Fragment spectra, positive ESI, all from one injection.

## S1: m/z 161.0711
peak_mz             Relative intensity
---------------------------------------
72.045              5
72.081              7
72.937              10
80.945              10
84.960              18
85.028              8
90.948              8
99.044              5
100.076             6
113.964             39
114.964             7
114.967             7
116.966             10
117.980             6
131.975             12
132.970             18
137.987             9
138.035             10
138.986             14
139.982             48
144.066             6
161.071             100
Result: Not annotated. Eluted at 0.5 min.

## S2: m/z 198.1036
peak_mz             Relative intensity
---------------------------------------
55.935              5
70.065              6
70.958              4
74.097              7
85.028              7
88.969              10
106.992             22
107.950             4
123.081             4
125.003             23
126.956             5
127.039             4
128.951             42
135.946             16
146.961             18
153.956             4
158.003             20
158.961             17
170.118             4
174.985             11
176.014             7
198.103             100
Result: By mass alone: 123.081 C8H11O+, 70.065 C4H8N+. Eluted at 2.1 min.

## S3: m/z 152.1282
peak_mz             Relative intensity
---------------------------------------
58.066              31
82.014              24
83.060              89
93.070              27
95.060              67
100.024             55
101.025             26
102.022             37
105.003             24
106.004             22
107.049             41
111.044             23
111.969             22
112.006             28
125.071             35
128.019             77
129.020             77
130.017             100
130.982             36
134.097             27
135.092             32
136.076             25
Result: Tentative composition C6H18NO3+. The call may need more than this one scan. Some main peaks are unassigned, so the spectrum may be mixed. Eluted at 0.3 min.

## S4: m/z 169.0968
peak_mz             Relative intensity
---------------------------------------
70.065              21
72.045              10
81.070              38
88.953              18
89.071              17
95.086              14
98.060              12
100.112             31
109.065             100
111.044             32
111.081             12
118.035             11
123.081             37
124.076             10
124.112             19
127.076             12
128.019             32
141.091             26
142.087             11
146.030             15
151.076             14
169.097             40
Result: Likely formula C8H12N2O2 ([M+H]+, ion C8H13N2O2+). Eluted at 0.9 min.
Peak formulas, by exact mass: 169.097 C8H13N2O2+ precursor | 142.087 C7H12NO2+ | 127.076 C7H11O2+ | 124.076 C7H10NO+ | 111.081 C7H11O+ | 111.044 C6H7O2+ | 109.065 C7H9O+ | 98.060 C5H8NO+ | 95.086 C7H11+ | 89.071 C3H9N2O+ | 81.070 C6H9+ | 72.045 C3H6NO+ | 70.065 C4H8N+

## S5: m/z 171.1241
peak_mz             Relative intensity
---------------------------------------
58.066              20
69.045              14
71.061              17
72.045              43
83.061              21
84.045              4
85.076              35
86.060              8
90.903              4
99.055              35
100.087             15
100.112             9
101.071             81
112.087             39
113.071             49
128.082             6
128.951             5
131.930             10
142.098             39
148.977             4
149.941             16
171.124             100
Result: Likely formula C7H14N4O ([M+H]+, ion C7H15N4O+). Eluted at 0.2 min.
Peak formulas, by exact mass: 171.124 C7H15N4O+ precursor | 142.098 C6H12N3O+ | 128.082 C5H10N3O+ | 113.071 C5H9N2O+ | 112.087 C5H10N3+ | 101.071 C4H9N2O+ | 100.112 C6H14N+ | 100.087 C4H10N3+ | 99.055 C4H7N2O+ | 86.060 C4H8NO+ | 85.076 C4H9N2+ | 84.045 C4H6NO+ | 83.061 C4H7N2+ | 72.045 C3H6NO+ | 71.061 C3H7N2+ | 69.045 C3H5N2+ | 58.066 C3H8N+

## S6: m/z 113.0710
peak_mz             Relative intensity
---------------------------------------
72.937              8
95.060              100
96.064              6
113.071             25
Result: Tentative composition C5H9N2O+. Possibly formed in the source. Eluted at 0.3 min.
Peak formulas, by exact mass: 113.071 C5H9N2O+ precursor | 95.060 C5H7N2+

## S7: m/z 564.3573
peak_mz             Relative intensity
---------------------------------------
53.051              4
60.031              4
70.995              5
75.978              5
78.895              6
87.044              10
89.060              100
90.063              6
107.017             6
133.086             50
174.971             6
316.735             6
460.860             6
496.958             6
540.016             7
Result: Tentative composition C24H54NO13+. Another ion of the same compound would help confirm this. Eluted at 2.7 min.
Peak formulas, by exact mass: 133.086 C6H13O3+ | 89.060 C4H9O2+ | 87.044 C4H7O2+

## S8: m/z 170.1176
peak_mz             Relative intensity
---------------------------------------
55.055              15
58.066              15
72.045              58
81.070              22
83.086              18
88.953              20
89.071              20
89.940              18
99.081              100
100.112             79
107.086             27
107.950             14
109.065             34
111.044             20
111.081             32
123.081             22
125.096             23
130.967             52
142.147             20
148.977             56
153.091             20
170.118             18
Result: Likely formula C9H15NO2 ([M+H]+, ion C9H16NO2+). Eluted at 2.1 min.
Peak formulas, by exact mass: 170.118 C9H16NO2+ precursor | 153.091 C9H13O2+ | 125.096 C8H13O+ | 123.081 C8H11O+ | 111.081 C7H11O+ | 111.044 C6H7O2+ | 109.065 C7H9O+ | 107.086 C8H11+ | 100.112 C6H14N+ | 99.081 C6H11O+ | 83.086 C6H11+ | 81.070 C6H9+ | 72.045 C3H6NO+ | 58.066 C3H8N+ | 55.055 C4H7+
Chance of each structure for C9H15NO2 [M+H]+: Diacetone acrylamide, C=CC(=O)NC(C)(C)CC(C)=O: 0.23 | N-prop-2-enoylhexanamide, C=CC(=O)NC(=O)CCCCC: 0.05 | not listed: 0.72

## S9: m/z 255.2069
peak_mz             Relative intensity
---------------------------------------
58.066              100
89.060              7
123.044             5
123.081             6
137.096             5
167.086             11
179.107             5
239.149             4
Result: Tentative composition C14H27N2O2+. Eluted at 3.0 min.
Peak formulas, by exact mass: 137.096 C9H13O+ | 123.081 C8H11O+ | 123.044 C7H7O2+ | 58.066 C3H8N+

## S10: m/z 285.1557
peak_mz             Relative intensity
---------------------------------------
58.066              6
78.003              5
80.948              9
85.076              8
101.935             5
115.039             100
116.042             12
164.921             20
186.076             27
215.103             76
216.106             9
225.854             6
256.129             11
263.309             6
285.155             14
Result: Tentative formulas, best first: C12H21N4O4+ (score 0.45, explains 58%). By mass alone: 85.076 C4H9N2+, 58.066 C3H8N+. Eluted at 0.5 min.

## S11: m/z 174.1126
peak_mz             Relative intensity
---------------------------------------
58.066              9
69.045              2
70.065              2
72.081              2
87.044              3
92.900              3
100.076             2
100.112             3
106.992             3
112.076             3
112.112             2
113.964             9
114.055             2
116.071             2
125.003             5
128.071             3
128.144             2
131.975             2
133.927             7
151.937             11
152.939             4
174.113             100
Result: Tentative composition C8H16NO3+. Eluted at 0.3 min.

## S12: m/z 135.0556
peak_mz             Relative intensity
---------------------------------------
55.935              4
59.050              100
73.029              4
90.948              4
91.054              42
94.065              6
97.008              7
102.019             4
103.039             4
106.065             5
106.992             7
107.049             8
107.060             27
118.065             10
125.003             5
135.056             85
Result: Likely formula C7H6N2O ([M+H]+, ion C7H7N2O+). Eluted at 0.5 min.

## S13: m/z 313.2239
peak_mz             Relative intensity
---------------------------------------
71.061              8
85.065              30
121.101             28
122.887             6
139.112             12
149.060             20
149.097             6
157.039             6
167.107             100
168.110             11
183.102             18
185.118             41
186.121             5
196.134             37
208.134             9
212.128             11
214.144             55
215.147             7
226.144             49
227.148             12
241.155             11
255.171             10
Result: Tentative formulas, best first: C15H29N4O3+ (score 0.29, explains 87%). By mass alone: 149.097 C10H13O+, 139.112 C9H15O+, 121.101 C9H13+, 71.061 C3H7N2+. Eluted at 0.4 min.

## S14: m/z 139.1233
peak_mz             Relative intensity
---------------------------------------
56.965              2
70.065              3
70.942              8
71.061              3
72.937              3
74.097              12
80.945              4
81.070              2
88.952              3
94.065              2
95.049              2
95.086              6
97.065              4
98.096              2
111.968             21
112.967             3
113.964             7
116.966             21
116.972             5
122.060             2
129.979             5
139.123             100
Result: Tentative composition C8H15N2+. The call may need more than this one scan. Eluted at 2.3 min.

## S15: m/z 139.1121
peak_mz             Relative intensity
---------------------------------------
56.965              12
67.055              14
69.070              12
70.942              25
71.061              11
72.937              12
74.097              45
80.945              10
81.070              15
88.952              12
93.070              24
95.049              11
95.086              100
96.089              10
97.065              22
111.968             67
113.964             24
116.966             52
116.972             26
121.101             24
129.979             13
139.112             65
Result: Tentative composition C9H15O+. Eluted at 2.6 min.

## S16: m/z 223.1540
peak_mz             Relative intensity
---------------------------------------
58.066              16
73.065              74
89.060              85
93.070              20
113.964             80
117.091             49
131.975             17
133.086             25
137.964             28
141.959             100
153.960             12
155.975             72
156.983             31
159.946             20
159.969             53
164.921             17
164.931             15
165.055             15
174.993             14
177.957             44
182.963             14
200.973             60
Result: Tentative composition C10H23O5+. Some main peaks are unassigned, so the spectrum may be mixed. Eluted at 2.3 min.

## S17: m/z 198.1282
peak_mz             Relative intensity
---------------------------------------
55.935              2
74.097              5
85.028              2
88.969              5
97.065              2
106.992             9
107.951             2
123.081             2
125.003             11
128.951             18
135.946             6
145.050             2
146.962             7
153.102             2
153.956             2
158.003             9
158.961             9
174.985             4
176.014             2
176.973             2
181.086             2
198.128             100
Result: By mass alone: 74.097 C4H12N+. Eluted at 2.2 min.

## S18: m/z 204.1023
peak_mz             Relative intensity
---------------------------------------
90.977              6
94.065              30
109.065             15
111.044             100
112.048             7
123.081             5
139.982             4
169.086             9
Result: Likely formula C12H13NO2 ([M+H]+, ion C12H14NO2+). Eluted at 3.0 min.
Peak formulas, by exact mass: 123.081 C8H11O+ | 111.044 C6H7O2+ | 109.065 C7H9O+ | 94.065 C6H8N+
Chance of each structure for C12H13NO2 [M+H]+: [5-(anilinomethyl)furan-2-yl]methanol, OCc1ccc(CNc2ccccc2)o1: 0.11 | not listed: 0.89

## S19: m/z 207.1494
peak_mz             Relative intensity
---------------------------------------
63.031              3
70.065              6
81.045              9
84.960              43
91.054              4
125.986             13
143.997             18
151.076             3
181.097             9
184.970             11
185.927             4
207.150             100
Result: Tentative composition C12H19N2O+. Eluted at 2.1 min.

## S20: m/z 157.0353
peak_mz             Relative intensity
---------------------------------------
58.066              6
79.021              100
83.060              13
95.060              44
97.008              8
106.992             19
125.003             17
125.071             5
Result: Tentative composition C4H13O2S2+. Eluted at 0.3 min.
Peak formulas, by exact mass: 79.021 C2H7OS+

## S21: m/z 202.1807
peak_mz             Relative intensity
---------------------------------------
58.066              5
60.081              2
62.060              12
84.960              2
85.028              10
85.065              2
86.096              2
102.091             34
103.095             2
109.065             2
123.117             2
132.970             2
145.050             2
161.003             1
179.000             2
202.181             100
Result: Tentatively 4-Hydroxy-1-(2-hydroxyethyl)-2,2,6,6-tetramethylpiperidine, CC1(C)CC(O)CC(C)(C)N1CCO or a related isomer (C11H23NO2, [M+H]+). Eluted at 0.3 min.
Peak formulas, by exact mass: 202.181 C11H24NO2+ precursor | 123.117 C9H15+ | 109.065 C7H9O+ | 102.091 C5H12NO+ | 86.096 C5H12N+ | 85.065 C5H9O+ | 85.028 C4H5O2+ | 62.060 C2H8NO+ | 60.081 C3H10N+ | 58.066 C3H8N+
Chance of each structure for C11H23NO2 [M+H]+: 4-Hydroxy-1-(2-hydroxyethyl)-2,2,6,6-tetramethylpiperidine, CC1(C)CC(O)CC(C)(C)N1CCO: 0.40 | 1-(2-hydroxyethyl)-2,2,5,5-tetramethylpiperidin-4-ol, CC1(C)CN(CCO)C(C)(C)CC1O: 0.09 | 1-hydroxy-2,2,6-trimethyl-6-propylpiperidin-4-ol, CCCC1(C)CC(O)CC(C)(C)N1O: 0.04 | 1-(2-hydroxyethyl)-2,2,5,6-tetramethylpiperidin-4-ol, CC1C(O)CC(C)(C)N(CCO)C1C: 0.03 | 1-(2-hydroxyethyl)-2,2,6,6-tetramethylpiperidin-3-ol, CC1(C)CCC(O)C(C)(C)N1CCO: 0.03 | not listed: 0.41

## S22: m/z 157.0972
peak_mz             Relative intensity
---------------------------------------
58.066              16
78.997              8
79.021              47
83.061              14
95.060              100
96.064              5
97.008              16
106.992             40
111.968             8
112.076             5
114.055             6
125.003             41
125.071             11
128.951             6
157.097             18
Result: Likely formula C7H12N2O2 ([M+H]+, ion C7H13N2O2+). Eluted at 0.3 min.

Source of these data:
Sample: blank or medium control
MassIVE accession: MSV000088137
